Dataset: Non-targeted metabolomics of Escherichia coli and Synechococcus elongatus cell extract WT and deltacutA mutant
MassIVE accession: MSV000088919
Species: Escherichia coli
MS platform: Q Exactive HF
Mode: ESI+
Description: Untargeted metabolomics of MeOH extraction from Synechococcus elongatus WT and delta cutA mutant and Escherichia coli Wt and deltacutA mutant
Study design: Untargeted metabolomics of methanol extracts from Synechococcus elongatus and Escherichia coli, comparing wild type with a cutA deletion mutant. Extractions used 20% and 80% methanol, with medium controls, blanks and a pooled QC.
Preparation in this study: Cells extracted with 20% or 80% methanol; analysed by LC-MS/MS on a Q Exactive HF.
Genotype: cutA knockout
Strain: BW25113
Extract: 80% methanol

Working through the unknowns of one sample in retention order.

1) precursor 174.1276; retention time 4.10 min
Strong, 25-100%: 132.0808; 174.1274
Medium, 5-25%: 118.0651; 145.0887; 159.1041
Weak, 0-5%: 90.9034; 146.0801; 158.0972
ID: [M+H]+ of C12H15N; probably 2,2,4-Trimethyl-1,2-dihydroquinoline, CC1=CC(C)(C)Nc2ccccc21 or a near isomer.
Structure candidates for C12H15N [M+H]+, most likely first: 2,2,4-Trimethyl-1,2-dihydroquinoline, CC1=CC(C)(C)Nc2ccccc21 (0.40); something else (0.60)
Peak assignments: 174.1274 = C12H16N+ (precursor); 159.1041 = C11H13N+•; 158.0972 = C11H12N+ loss of CH4; 145.0887 = C10H11N+•; 132.0808 = C9H10N+ loss of C3H6; 118.0651 = C8H8N+ loss of C4H8

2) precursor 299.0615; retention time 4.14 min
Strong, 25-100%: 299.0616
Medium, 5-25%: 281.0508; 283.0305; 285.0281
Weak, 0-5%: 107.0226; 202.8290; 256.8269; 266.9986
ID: Reads as metal adduct ion.

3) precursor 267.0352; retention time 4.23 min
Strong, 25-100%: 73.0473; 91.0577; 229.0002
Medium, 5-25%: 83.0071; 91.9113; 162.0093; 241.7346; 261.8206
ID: Reads as siloxane background ion.

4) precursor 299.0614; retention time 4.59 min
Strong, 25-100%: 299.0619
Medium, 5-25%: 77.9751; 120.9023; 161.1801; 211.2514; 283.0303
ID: Reads as metal adduct ion. A better scan would help confirm this.

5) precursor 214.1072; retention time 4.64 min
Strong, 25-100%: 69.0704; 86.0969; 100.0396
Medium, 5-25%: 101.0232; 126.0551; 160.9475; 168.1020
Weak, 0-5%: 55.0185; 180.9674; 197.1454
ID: [M+H-H2O]+ of C10H17NO5; probably 2-(3-carboxypropanoylamino)-3-methylpentanoic acid, CCC(C)C(NC(=O)CCC(=O)O)C(=O)O or a near isomer. Class: Carboxylic acids and derivatives.
Structure candidates for C10H17NO5 [M+H-H2O]+, most likely first: 2-(3-carboxypropanoylamino)-3-methylpentanoic acid, CCC(C)C(NC(=O)CCC(=O)O)C(=O)O (0.85); N-succinyl-leucine, CC(C)CC(NC(=O)CCC(=O)O)C(=O)O (0.06); something else (0.09)
Peak assignments: 168.1020 = C9H14NO2+ loss of CH2O2; 126.0551 = C6H8NO2+ loss of C4H8O2; 101.0232 = C4H5O3+; 100.0396 = C4H6NO2+; 86.0969 = C5H12N+; 69.0704 = C5H9+

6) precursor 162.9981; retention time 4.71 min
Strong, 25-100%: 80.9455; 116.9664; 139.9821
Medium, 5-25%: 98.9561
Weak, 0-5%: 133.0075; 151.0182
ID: Reads as inorganic or metal-containing ion.

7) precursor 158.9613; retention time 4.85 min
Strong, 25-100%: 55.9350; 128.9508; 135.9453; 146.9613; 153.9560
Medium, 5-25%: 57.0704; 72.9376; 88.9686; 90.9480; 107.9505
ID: Reads as inorganic or metal-containing ion.

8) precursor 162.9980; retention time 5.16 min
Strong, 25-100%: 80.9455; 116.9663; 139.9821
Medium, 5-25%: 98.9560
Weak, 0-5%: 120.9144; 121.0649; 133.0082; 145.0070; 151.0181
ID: Reads as inorganic or metal-containing ion.
